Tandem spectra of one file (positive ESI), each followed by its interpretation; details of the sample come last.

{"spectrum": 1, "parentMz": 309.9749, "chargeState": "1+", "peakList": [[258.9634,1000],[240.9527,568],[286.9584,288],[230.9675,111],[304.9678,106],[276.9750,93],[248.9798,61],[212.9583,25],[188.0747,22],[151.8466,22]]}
Reads as inorganic or metal-containing ion. Observed at 33 s.

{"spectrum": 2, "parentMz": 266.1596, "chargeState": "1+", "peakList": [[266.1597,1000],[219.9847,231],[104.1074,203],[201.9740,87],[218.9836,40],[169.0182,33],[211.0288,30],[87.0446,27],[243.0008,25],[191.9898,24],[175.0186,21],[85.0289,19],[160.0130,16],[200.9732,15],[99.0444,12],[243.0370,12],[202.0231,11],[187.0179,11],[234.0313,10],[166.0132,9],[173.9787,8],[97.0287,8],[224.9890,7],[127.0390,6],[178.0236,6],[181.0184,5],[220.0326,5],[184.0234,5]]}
Composition C11H24NO6+; not identified further. This scan alone may not settle the call. Observed at 34 s.

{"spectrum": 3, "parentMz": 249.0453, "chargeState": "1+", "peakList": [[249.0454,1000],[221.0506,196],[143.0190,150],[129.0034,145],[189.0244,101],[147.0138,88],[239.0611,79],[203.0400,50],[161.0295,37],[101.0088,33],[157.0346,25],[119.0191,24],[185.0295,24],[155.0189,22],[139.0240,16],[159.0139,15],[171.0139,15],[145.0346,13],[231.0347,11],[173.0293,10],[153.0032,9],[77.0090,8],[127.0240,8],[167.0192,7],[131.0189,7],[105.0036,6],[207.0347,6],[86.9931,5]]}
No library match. No formula scored well. Losses from the precursor: CO to 221.0506, CH2O2 to 203.0400, C2H4O2 to 189.0244, CH2O2 + H2O to 185.0295. Observed at 35 s.

{"spectrum": 4, "parentMz": 330.1389, "chargeState": "1+", "peakList": [[150.0549,1000,"C8H8NO2+"],[133.0496,604,"C5H9O4+"],[115.0392,308,"C5H7O3+"],[97.0288,266,"C5H5O2+"],[85.0289,235,"C4H5O2+"],[87.0446,218,"C4H7O2+"],[105.0550,208,"C4H9O3+"],[136.0618,150],[151.0600,117],[145.0495,113,"C6H9O4+"],[127.0391,85,"C6H7O3+"],[295.1022,36],[163.0601,35],[168.0654,34],[223.0420,32],[241.0706,25],[109.0288,25],[259.0812,22],[122.0602,20]]}
Ion formula probably C11H24NO10+. This scan alone may not settle the call. Observed at 38 s.

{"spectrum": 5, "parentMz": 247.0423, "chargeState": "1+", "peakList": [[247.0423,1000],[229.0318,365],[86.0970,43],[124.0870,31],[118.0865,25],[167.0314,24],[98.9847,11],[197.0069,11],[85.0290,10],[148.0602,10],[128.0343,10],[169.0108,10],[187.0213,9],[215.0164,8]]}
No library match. Formula candidates: C5H15N2O5S2+ 0.14. Losses from the precursor: H2O to 229.0318. Observed at 39 s.

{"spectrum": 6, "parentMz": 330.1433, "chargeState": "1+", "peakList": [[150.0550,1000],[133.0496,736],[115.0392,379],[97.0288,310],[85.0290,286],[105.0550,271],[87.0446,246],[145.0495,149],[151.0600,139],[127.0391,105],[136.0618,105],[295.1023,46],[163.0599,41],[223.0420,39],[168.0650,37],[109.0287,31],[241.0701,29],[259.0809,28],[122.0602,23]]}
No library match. No formula scored well. Small ions: 150.0550 C8H8NO2+, 136.0618 C5H6N5+, 133.0496 C5H9O4+, 127.0391 C6H7O3+, 115.0392 C5H7O3+, 105.0550 C4H9O3+, 97.0288 C5H5O2+, 87.0446 C4H7O2+, 85.0290 C4H5O2+. Observed at 39 s.

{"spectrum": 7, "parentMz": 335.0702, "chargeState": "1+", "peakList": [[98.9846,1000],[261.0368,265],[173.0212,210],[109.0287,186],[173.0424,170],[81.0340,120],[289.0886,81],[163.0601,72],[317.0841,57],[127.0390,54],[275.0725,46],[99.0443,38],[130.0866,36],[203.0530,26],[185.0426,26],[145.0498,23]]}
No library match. No formula scored well. Small ions: 127.0390 C6H7O3+, 109.0287 C6H5O2+, 81.0340 C5H5O+. Observed at 40 s.

{"spectrum": 8, "parentMz": 284.1335, "chargeState": "1+", "peakList": [[152.0567,1000],[219.9664,908],[87.0446,708,"C4H7O2+"],[85.0290,447,"C4H5O2+"],[127.0393,417,"C6H7O3+"],[97.0288,346,"C5H5O2+"],[145.0498,309,"C6H9O4+"],[105.0550,292,"C4H9O3+"],[105.0186,257,"C3H5O4+"],[87.0084,136,"C3H3O3+"],[231.0501,134],[90.9482,132],[109.0289,117,"C6H5O2+"],[237.9775,99],[242.9835,89],[99.0447,88,"C5H7O2+"],[201.9570,82],[159.0294,82],[274.9720,80],[87.0809,74,"C5H11O+"],[81.0342,71,"C5H5O+"],[184.9537,67],[249.0601,52],[105.0913,44,"C5H13O2+"],[108.0451,37],[237.9149,36],[89.9403,34],[107.9505,27]]}
C10H22NO8+; most likely C10H18O8 as [M+NH4]+. No structure assigned. This scan alone may not settle the call. Observed at 41 s.

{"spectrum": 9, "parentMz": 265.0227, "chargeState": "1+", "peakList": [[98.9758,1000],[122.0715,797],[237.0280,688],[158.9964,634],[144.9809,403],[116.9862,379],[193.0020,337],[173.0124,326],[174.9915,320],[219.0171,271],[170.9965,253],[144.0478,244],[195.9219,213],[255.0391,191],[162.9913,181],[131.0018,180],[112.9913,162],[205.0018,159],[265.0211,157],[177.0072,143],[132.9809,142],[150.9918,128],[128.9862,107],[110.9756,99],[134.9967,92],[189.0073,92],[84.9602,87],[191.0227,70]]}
Reads as calcium adduct ion (CaC7H13O8+). Observed at 42 s.

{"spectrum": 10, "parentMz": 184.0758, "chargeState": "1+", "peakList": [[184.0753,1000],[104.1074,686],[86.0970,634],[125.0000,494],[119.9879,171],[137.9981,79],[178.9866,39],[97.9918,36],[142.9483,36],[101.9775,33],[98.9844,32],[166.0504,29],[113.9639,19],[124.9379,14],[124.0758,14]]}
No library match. No formula scored well. Small ions: 104.1074 C5H14NO+, 86.0970 C5H12N+. Observed at 44 s.

{"spectrum": 11, "parentMz": 332.1329, "chargeState": "1+", "peakList": [[170.0811,1000,"C8H12NO3+"],[152.0706,969,"C8H10NO2+"],[332.1337,281,"C14H22NO8+ precursor"],[134.0601,146,"C8H8NO+"],[108.0811,118,"C7H10N+"],[153.0759,111],[117.0549,93,"C5H9O3+"],[135.0653,71],[99.0444,63,"C5H7O2+"],[314.1231,62],[87.0446,32],[229.0197,21]]}
Tentatively Pyridoxine + O-Hex, Cc1ncc(COC2OC(CO)C(O)C(O)C2O)c(CO)c1O or a related isomer (C14H21NO8, [M+H]+). Observed at 44 s.
Structure candidates for C14H21NO8 [M+H]+, most likely first: Pyridoxine + O-Hex, Cc1ncc(COC2OC(CO)C(O)C(O)C2O)c(CO)c1O, p=25% | none of these, p=75%

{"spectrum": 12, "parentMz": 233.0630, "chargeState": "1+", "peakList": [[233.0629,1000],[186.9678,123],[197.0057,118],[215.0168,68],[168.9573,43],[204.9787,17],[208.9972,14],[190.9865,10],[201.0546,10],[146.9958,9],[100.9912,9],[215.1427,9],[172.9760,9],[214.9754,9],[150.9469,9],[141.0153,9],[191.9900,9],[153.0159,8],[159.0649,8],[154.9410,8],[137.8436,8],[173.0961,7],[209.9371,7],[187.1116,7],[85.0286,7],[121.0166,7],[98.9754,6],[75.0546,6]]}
Ion formula probably C7H14NaO7+. This ion alone may not settle the call. Observed at 44 s.

{"spectrum": 13, "parentMz": 335.0747, "chargeState": "1+", "peakList": [[98.9846,1000,"H4O4P+"],[200.9744,326],[261.0371,275,"C6H14O9P+ (loss of C3H6O2)"],[173.0417,249],[173.0217,235,"C3H10O6P+"],[316.9964,158],[109.0289,154,"C6H5O2+"],[214.9636,138],[81.0342,122,"C5H5O+"],[143.0023,118],[275.0753,115],[158.9644,112],[205.0038,108],[236.9997,107],[186.9921,98],[230.9832,89],[248.9940,88],[163.0601,87,"C6H11O5+"],[289.0900,85],[317.0867,82],[196.9524,81],[168.9816,67],[178.9877,62],[236.9429,62],[127.0398,60,"C6H7O3+"],[132.9881,58],[203.0528,57],[161.0133,56]]}
C9H20O11P+; most likely C9H19O11P as [M+H]+. No structure assigned. This scan alone may not settle the call. Observed at 45 s.
Structure candidates for C9H19O11P [M+H]+, most likely first: Glycerylphosphoinositol, O=P(O)(OCC(O)CO)OC1C(O)C(O)C(O)C(O)C1O, p=28% | O=P(O)(OCC(O)CO)OC1OC(CO)C(O)C(O)C1O, p=3% | none of these, p=69%

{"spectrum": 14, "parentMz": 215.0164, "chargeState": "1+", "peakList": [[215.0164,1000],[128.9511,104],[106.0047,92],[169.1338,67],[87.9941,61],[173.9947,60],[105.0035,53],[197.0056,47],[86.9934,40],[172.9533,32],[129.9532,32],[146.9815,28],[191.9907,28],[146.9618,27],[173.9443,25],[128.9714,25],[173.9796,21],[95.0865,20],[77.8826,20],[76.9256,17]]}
Composition C6H8NaO7+; not identified further. This scan alone may not settle the call. Observed at 46 s.

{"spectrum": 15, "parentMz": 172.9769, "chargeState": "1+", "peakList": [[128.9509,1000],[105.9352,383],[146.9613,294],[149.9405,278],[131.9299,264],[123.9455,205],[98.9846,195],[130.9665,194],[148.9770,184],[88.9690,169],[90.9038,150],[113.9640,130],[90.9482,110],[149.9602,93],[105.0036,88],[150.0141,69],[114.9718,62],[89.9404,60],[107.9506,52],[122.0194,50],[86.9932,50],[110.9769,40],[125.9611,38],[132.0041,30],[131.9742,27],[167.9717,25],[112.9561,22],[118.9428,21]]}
Reads as inorganic or metal-containing ion. Observed at 46 s.

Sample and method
Species: Stachytarpheta cayennensis
MS platform: Q Exactive
Method: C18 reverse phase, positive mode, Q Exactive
Material: plant
Latitude and longitude as deposited: 21.63 N, 158.04 W
Extract: methanol-water (4:1)
Title: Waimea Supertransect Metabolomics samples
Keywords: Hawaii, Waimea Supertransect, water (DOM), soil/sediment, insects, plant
